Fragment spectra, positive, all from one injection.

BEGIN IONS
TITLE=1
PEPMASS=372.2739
83.0854 280 C6H11+
85.0286 167 C4H5O2+
87.0441 363 C4H7O2+
97.1010 721 C7H13+
103.0387 192 C4H7O3+
106.0859 220
111.1167 395 C8H15+
154.0775 548 C12H10+•
155.0808 999
198.9346 149
214.9447 149
216.9451 223
277.9853 211
355.2472 710 C20H35O5+ loss of NH3
END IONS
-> Composition C20H38NO5+; not identified further. Estimated probability 0.95. Observed at 6.4 min.

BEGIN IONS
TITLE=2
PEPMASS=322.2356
164.0703 133 C9H10NO2+
178.0859 626 C10H12NO2+
276.1951 159 C17H26NO2+ loss of C2H6O
290.2106 999 C18H28NO2+ loss of CH4O
322.2366 45 C19H32NO3+ precursor
END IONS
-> Ion formula probably C19H32NO3+. Estimated probability 0.85. Observed at 6.3 min.

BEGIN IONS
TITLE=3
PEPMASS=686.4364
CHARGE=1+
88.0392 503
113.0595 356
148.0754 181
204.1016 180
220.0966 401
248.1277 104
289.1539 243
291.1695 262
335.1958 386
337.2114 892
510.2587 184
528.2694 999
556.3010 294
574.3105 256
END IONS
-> Small ions: 113.0595 C6H9O2+, 88.0392 C3H6NO2+. No confident formula. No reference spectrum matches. Observed at 6.6 min.

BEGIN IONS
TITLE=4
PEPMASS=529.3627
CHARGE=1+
107.0490 104 C7H7O+
109.0647 764 C7H9O+
159.1167 88 C12H15+
161.1323 123 C12H17+
202.1223 274 C13H16NO+
204.1381 999 C13H18NO+
247.1437 581 C14H19N2O2+
265.1542 400 C14H21N2O3+
291.1697 149 C16H23N2O3+
309.1801 803 C16H25N2O4+
355.2013 491 C21H27N2O3+
411.2637 926 C25H35N2O3+
455.2894 96 C27H39N2O4+ loss of C4H10O
511.3523 126 C31H47N2O4+ loss of H2O
END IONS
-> C31H49N2O5+; most likely C31H48N2O5 as [M+H]+. No structure assigned. Estimated probability 0.89. Observed at 5.7 min.

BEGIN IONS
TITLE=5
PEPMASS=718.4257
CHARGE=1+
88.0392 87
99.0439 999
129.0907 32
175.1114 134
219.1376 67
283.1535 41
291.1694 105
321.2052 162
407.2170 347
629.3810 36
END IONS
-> Small ions: 99.0439 C5H7O2+, 88.0392 C3H6NO2+. No confident formula. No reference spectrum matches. Observed at 6.2 min.

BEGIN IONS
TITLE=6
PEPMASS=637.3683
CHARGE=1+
88.0392 162 C3H6NO2+
113.0594 999 C6H9O2+
123.1165 35
255.1697 348 C13H23N2O3+
279.1582 32
385.2327 710 C19H33N2O6+
END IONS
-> C33H53N2O10+; most likely C33H52N2O10 as [M+H]+. No structure assigned. Estimated probability 0.80. Observed at 5.9 min.

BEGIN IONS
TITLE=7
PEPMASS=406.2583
81.0334 56 C5H5O+
99.0438 999 C5H7O2+
143.0699 185 C7H11O3+
164.0702 41 C9H10NO2+
232.0963 33
276.1221 458 C15H18NO4+
294.1324 131 C15H20NO5+
406.2579 108 C23H36NO5+ precursor
END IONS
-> C23H36NO5+; most likely C23H35NO5 as [M+H]+. No structure assigned. Estimated probability 0.86. Observed at 5.8 min.

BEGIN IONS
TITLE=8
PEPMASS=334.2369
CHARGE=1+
123.0677 63
151.0625 175 C8H9NO2+•
164.0703 305 C9H10NO2+
181.0604 173
276.1950 999 C17H26NO2+ loss of C3H6O
293.1851 934
END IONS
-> Ion formula probably C20H32NO3+. Estimated probability 0.81. Observed at 6.0 min.

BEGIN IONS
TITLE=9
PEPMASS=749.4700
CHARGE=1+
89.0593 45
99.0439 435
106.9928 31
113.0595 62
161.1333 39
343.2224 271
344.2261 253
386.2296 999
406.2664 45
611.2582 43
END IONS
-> Small ions: 113.0595 C6H9O2+, 99.0439 C5H7O2+. No confident formula. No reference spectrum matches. Observed at 5.8 min.

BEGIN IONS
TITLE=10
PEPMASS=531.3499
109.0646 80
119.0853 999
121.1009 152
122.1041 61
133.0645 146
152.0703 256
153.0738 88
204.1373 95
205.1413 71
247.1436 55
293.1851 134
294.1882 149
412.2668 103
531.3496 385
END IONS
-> Ion formula probably C31H48NO6+. The selected precursor is its M+1 isotope peak. Estimated probability 0.57. Observed at 6.4 min.

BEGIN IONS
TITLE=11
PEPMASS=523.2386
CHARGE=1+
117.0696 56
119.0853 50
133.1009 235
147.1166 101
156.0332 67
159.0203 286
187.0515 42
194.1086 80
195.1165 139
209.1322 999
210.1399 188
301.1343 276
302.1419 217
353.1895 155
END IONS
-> Small ions: 147.1166 C11H15+, 133.1009 C10H13+, 119.0853 C9H11+, 117.0696 C9H9+. No confident formula. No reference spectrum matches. Observed at 6.2 min.

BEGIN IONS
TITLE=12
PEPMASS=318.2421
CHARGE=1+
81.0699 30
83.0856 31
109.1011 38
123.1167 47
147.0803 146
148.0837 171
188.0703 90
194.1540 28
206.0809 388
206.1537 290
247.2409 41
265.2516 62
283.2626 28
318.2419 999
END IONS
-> Ion formula probably C20H32NO2+. Observed at 5.9 min.

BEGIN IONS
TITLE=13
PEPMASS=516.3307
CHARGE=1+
87.0439 70 C4H7O2+
121.1009 248 C9H13+
123.1165 116 C9H15+
134.0597 69 C8H8NO+
151.1115 259 C10H15O+
152.0703 385 C8H10NO2+
164.0703 309 C9H10NO2+
190.0858 82 C11H12NO2+
235.1323 101 C14H19O3+
253.1428 124 C14H21O4+
276.1950 301 C17H26NO2+
386.1955 449 C22H28NO5+
404.2060 356 C22H30NO6+
516.3307 999 C30H46NO6+ precursor
END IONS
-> Ion formula probably C30H46NO6+. Estimated probability 0.84. Observed at 6.5 min.

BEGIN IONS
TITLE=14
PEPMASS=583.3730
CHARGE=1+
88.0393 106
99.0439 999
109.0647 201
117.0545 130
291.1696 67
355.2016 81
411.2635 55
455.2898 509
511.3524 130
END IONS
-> Small ions: 117.0545 C5H9O3+, 109.0647 C7H9O+, 99.0439 C5H7O2+, 88.0393 C3H6NO2+. Candidate ion formulas, none certain: C34H51N2O6+ (100% of fragment height). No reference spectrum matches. Observed at 6.2 min.

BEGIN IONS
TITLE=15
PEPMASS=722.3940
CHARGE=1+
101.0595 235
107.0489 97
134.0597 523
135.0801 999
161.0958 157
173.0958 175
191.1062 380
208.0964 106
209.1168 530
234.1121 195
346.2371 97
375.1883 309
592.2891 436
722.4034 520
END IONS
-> Candidate ion formulas, none certain: C34H60NO15+ (97% of fragment height). Assuming C34H60NO15+: assigned ions: 346.2371 C21H32NO3+, 234.1121 C13H16NO3+, 209.1168 C12H17O3+, 208.0964 C11H14NO3+, 191.1062 C12H15O2+, 173.0958 C12H13O+, 161.0958 C11H13O+, 135.0801 C9H11O+, 107.0489 C7H7O+, 101.0595 C5H9O2+. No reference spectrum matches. Observed at 6.2 min.

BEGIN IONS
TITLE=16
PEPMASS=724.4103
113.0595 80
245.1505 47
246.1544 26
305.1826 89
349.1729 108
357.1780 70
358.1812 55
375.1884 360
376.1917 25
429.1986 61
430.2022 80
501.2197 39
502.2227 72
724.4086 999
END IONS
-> Small ions: 113.0595 C6H9O2+. No confident formula. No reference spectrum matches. Observed at 6.2 min.

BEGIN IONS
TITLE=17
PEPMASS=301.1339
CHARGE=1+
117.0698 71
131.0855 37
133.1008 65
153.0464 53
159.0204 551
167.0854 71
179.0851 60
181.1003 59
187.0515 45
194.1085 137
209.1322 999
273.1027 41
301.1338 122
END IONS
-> Small ions: 133.1008 C10H13+, 117.0698 C9H9+. No confident formula. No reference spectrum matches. Observed at 6.0 min.

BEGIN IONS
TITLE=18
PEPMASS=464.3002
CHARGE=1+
111.0803 999 C7H11O+
129.0908 43 C7H13O2+
157.0858 599 C8H13O3+
201.1118 313 C10H17O4+
253.2158 40
334.1643 43 C18H24NO5+
464.3004 148 C26H42NO6+ precursor
END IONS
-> Ion formula probably C26H42NO6+. Estimated probability 0.74. Observed at 5.7 min.

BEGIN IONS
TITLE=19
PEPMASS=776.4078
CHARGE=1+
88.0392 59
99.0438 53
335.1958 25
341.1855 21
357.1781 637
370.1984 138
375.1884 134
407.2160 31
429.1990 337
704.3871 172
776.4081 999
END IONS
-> Small ions: 99.0438 C5H7O2+, 88.0392 C3H6NO2+. No confident formula. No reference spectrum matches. Observed at 6.5 min.

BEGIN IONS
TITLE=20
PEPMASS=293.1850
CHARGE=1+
81.0699 24 C6H9+
107.0727 42
110.0360 87 C6H6O2+•
119.0852 27 C9H11+
123.0675 206 C7H9NO+•
133.1008 51 C10H13+
137.0705 45 C7H9N2O+
151.0625 437 C8H9NO2+•
161.1322 130 C12H17+
181.0603 410 C8H9N2O3+
202.1221 25 C13H16NO+ loss of C3H9NO2
204.1379 133 C13H18NO+ loss of C3H7NO2
247.1436 38 C14H19N2O2+ loss of C2H6O
293.1849 999 C16H25N2O3+ precursor
END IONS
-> C16H25N2O3+; most likely C16H24N2O3 as [M+H]+. No structure assigned. Class: Benzene and substituted derivatives. Estimated probability 0.84. Observed at 6.0 min.
Candidates for C16H24N2O3 [M+H]+, with the chance of each: 2-ethylhexyl 4-[methyl(nitroso)amino]benzoate, CCCCC(CC)COC(=O)c1ccc(N(C)N=O)cc1, p=43% | CCCCCCCCOC(=O)c1ccc(N(C)N=O)cc1 (in silico), p=6% | something else, p=51%

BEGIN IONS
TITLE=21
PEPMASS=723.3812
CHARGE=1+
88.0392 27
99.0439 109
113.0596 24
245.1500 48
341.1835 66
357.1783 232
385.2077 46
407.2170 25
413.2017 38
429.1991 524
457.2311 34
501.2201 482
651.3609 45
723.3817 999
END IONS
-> Small ions: 99.0439 C5H7O2+, 88.0392 C3H6NO2+. No confident formula. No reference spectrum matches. Observed at 6.4 min.

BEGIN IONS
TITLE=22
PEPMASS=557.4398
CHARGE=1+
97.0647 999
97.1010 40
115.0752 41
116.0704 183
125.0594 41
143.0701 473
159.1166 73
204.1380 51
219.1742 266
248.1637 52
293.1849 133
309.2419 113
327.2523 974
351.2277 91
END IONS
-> Small ions: 159.1166 C12H15+, 143.0701 C7H11O3+, 116.0704 C5H10NO2+, 97.0647 C6H9O+. No confident formula. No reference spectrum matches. Observed at 6.6 min.

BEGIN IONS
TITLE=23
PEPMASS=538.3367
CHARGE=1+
97.1010 87 C7H13+
113.0594 60 C6H9O2+
134.0597 112 C8H8NO+
141.0907 504 C8H13O2+
169.0856 999 C9H13O3+
213.1117 159 C11H17O4+
275.1482 75 C13H23O6+
276.1949 37
408.2009 115 C21H30NO7+
426.2113 38
538.3350 79 C29H48NO8+ precursor
END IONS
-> Ion formula probably C29H48NO8+. Estimated probability 0.78. Observed at 5.6 min.

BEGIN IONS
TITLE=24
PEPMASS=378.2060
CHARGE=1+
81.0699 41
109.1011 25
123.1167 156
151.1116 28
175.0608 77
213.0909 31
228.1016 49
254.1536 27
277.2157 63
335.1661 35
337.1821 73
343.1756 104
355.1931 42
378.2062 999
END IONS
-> Small ions: 151.1116 C10H15O+, 123.1167 C9H15+, 109.1011 C8H13+, 81.0699 C6H9+. No confident formula. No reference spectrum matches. Observed at 5.6 min.

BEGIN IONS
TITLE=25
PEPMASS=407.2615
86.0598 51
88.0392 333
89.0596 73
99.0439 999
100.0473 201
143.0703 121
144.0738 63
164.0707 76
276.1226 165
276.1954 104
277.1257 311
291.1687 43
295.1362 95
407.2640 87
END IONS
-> C23H36NO5+; most likely C23H35NO5 as [M+H]+. No structure assigned. The selected precursor is its M+1 isotope peak. Estimated probability 0.77. Observed at 5.8 min.

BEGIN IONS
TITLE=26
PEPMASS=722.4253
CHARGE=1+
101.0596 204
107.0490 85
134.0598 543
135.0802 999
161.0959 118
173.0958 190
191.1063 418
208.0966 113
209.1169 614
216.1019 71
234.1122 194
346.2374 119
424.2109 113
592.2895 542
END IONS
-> Small ions: 135.0802 C9H11O+, 107.0490 C7H7O+, 101.0596 C5H9O2+. Candidate ion formulas, none certain: C42H60NO9+ (98% of fragment height). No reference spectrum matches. Observed at 6.2 min.

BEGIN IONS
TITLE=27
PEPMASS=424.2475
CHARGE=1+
81.0700 58 C6H9+
91.0541 49 C7H7+
95.0851 58 C7H11+
99.0439 35
105.0697 51 C8H9+
119.0491 106 C8H7O+
133.0646 273 C9H9O+
150.0551 38
151.0626 241 C8H9NO2+•
152.0704 119 C8H10NO2+
161.0596 999 C10H9O2+
262.1798 37
294.1118 325 C18H16NO3+
424.2448 307 C26H34NO4+ precursor
END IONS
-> C26H34NO4+; most likely C26H33NO4 as [M+H]+. No structure assigned. Estimated probability 0.81. Observed at 6.5 min.

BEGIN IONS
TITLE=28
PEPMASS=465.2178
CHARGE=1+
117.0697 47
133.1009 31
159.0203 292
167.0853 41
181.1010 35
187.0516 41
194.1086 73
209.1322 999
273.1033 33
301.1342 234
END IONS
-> Candidate ion formulas, none certain: C28H34O4P+ (100% of fragment height). Top candidate: [M+H]+ of C28H33O4P. Assuming C28H34O4P+: fragments: 209.1322 C16H17+, 187.0516 C8H12O3P+, 167.0853 C13H11+, 159.0203 C6H8O3P+, 117.0697 C9H9+. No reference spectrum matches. Observed at 6.0 min.

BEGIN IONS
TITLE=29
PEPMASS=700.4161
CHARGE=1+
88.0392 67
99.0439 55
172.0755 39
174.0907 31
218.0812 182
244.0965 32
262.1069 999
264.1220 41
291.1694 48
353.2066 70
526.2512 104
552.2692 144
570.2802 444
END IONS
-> Small ions: 99.0439 C5H7O2+, 88.0392 C3H6NO2+. No confident formula. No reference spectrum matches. Observed at 6.1 min.

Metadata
Species: Homo sapiens
Mass spectrometer: Q Exactive
This injection: extract: methanol-water (1:1); clinical group: no disease reported; method: C18 reverse phase, ESI positive, Q Exactive; material: tooth powder
Study: phase2 1000 teeth
Accession: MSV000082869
